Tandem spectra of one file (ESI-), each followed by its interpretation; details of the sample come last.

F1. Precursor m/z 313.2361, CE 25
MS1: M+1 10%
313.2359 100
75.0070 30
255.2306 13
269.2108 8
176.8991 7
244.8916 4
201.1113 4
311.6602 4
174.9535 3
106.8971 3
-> Tentative composition C18H33O4-. Retention 568 s.

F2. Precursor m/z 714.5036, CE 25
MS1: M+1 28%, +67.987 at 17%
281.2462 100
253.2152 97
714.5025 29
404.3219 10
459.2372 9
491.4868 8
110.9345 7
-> Likely formula C39H74NO8P ([M-H]-, ion C39H73NO8P-). Retention 568 s.

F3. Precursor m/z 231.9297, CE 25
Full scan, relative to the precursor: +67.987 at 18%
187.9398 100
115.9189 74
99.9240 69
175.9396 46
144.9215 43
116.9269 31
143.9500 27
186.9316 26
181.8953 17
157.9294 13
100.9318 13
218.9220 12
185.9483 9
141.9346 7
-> Likely inorganic or metal-containing ion. Retention 569 s.

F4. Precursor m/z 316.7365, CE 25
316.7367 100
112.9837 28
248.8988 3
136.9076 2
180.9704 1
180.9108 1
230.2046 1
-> Likely inorganic or metal-containing ion. Retention 569 s.

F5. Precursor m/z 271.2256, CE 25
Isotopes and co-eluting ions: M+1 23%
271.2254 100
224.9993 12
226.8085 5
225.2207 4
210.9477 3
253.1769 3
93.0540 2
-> Precursor loses CH2O2 to 225.2207. Tentative composition C16H31O3-. This scan alone may not settle the call. Retention 570 s.

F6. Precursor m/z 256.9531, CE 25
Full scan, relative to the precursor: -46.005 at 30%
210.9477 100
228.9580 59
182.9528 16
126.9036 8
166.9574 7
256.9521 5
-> Likely inorganic or metal-containing ion. Retention 571 s.

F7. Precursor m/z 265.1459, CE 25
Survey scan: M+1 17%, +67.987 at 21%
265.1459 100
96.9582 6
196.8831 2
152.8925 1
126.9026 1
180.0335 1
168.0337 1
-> Likely inorganic or metal-containing ion. Retention 571 s.

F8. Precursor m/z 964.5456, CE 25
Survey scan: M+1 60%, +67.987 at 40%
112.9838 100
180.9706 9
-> Tentative composition C49H82F3NO12P-. Another ion of the same compound would help confirm this. Retention 572 s.

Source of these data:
Species: Mus musculus
Instrument: Thermo Q Exactive Plus Orbitrap
Preparation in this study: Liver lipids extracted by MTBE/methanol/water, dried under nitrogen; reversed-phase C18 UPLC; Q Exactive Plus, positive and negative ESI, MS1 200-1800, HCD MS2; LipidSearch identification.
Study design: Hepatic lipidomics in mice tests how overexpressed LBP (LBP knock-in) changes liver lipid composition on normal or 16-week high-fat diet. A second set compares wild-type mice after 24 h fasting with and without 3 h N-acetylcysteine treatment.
Treatment: high-fat diet
Genotype: wild type
Method: negative mode, reversed phase C18
Material: liver
Time: 16 weeks
Title: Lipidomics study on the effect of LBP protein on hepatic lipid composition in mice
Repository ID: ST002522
